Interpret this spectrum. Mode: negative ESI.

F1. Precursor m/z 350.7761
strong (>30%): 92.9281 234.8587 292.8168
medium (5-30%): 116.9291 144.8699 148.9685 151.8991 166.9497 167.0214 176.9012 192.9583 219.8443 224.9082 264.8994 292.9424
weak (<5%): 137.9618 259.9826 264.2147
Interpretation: Reads as inorganic or metal-containing ion. Confidence 0.65.
